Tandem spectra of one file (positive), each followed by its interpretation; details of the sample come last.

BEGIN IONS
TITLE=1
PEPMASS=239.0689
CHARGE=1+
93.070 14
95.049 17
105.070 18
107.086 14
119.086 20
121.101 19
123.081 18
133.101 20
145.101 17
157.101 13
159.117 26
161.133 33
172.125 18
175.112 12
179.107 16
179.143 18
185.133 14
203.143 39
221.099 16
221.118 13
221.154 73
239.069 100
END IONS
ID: Low-mass fragments fit 119.086 C9H11+, 105.070 C8H9+, 95.049 C6H7O+, 93.070 C7H9+. It comes off at 390 s.

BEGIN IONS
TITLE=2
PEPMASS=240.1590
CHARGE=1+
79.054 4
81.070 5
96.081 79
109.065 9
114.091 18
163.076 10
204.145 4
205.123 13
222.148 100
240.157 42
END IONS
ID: The ion is C13H22NO3+. Confidence 1.00. It comes off at 386 s.
Peak assignments: 79.054 = C6H7+ (C7H15NO3 lost) | 81.070 = C6H9+ (C7H13NO3 lost) | 96.081 = C6H10N+ (C7H12O3 lost) | 109.065 = C7H9O+ (C6H13NO2 lost) | 114.091 = C6H12NO+ (C7H10O2 lost) | 163.076 = C10H11O2+ (C3H11NO lost) | 205.123 = C13H17O2+ (H2O + NH3 lost) | 240.157 = C13H22NO3+ precursor

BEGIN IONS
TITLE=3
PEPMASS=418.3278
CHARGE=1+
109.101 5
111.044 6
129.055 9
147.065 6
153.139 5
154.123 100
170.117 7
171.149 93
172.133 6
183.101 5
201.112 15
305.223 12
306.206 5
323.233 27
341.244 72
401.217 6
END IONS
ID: Ranked ion formulas (unconfirmed): C21H44N3O5+ 0.13. Low-mass fragments fit 172.133 C9H18NO2+, 171.149 C9H19N2O+, 170.117 C9H16NO2+, 154.123 C9H16NO+, 153.139 C9H17N2+, 147.065 C6H11O4+, 129.055 C6H9O3+, 111.044 C6H7O2+. It comes off at 382 s.

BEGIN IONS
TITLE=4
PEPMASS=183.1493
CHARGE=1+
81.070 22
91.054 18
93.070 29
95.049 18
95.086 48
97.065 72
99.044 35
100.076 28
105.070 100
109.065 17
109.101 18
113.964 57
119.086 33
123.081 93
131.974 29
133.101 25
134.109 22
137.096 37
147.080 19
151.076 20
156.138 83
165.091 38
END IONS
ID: Ion C10H19N2O+, likely [M+H]+ of C10H18N2O; structure open. A better scan would help confirm this. Confidence 0.75. It comes off at 361 s.
Peak assignments: 81.070 = C6H9+ (C4H10N2O lost) | 91.054 = C7H7+ (C3H12N2O lost) | 93.070 = C7H9+ (C3H10N2O lost) | 95.049 = C6H7O+ (C4H12N2 lost) | 95.086 = C7H11+ (C3H8N2O lost) | 97.065 = C6H9O+ (C4H10N2 lost) | 100.076 = C5H10NO+ (C5H9N lost) | 105.070 = C8H9+ (C2H10N2O lost) | 109.065 = C7H9O+ (C3H10N2 lost) | 109.101 = C8H13+ (C2H6N2O lost) | 119.086 = C9H11+ (CH8N2O lost) | 123.081 = C8H11O+ (C2H8N2 lost) | 137.096 = C9H13O+ (CH6N2 lost) | 156.138 = C9H18NO+ (HCN lost)

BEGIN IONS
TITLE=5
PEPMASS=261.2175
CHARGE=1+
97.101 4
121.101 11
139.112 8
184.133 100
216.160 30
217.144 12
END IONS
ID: Ion formula probably C13H29N2O3+. Another ion of the same compound would help confirm this. Confidence 0.78. It comes off at 398 s.
Peak assignments: 97.101 = C7H13+ (C6H16N2O3 lost) | 121.101 = C9H13+ (C4H16N2O3 lost) | 139.112 = C9H15O+ (C4H14N2O2 lost) | 184.133 = C10H18NO2+ (C3H11NO lost) | 216.160 = C11H22NO3+ (C2H7N lost)

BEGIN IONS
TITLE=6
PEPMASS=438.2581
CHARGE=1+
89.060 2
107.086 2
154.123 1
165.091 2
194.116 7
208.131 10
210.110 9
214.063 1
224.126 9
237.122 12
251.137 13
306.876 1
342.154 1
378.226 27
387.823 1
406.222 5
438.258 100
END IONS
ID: Ion formula probably C20H37N3NaO6+. Another ion of the same compound would help confirm this. Confidence 0.79. It comes off at 397 s.
Peak assignments: 89.060 = C4H9O2+ | 107.086 = C8H11+ | 154.123 = C9H16NO+ | 165.091 = C10H13O2+ | 194.116 = C9H17NNaO2+ | 208.131 = C10H19NNaO2+ | 210.110 = C9H17NNaO3+ | 224.126 = C10H19NNaO3+ | 237.122 = C10H18N2NaO3+ | 251.137 = C11H20N2NaO3+ (C9H17NO3 lost) | 378.226 = C19H33NNaO5+ (CH4N2O lost) | 438.258 = C20H37N3NaO6+ precursor

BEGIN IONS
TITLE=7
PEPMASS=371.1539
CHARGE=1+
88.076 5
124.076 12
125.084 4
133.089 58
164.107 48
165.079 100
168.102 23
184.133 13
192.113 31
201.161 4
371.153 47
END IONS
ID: Ion formula probably C19H23N4O2S+. Confidence 0.81. It comes off at 423 s.
Peak assignments: 88.076 = C4H10NO+ | 124.076 = C7H10NO+ | 164.107 = C10H14NO+ | 165.079 = C9H11NO2+• | 168.102 = C9H14NO2+ | 184.133 = C10H18NO2+ (C9H5N3S lost) | 192.113 = C10H14N3O+ (C9H9NOS lost) | 371.153 = C19H23N4O2S+ precursor
Candidates, with the chance of each: CCN(CCO)c1ccc(N=Nc2sc3cc(OC)ccc3[n+]2C)cc1 as [M]+ (0.30) | CCOc1ccc2nc(N=Nc3ccc(N(CC)CCO)cc3)sc2c1 as [M+H]+ (0.04) | not listed (0.66)

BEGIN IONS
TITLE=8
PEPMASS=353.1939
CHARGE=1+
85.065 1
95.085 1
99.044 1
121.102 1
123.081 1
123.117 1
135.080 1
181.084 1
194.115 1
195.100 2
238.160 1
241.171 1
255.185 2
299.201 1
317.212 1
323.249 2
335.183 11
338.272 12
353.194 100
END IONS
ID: Precursor loses H2O to 335.183. Low-mass fragments fit 123.117 C9H15+, 123.081 C8H11O+, 99.044 C5H7O2+. It comes off at 407 s.

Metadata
Source given for the study: environmental samples
Instrument: Q Exactive
Study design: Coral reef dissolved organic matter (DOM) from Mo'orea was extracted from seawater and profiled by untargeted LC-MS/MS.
Method: Q Exactive LC-MS/MS, PPL extract
Setting: coral reef, Mo'orea
Material: seawater DOM (PPL extract)
Data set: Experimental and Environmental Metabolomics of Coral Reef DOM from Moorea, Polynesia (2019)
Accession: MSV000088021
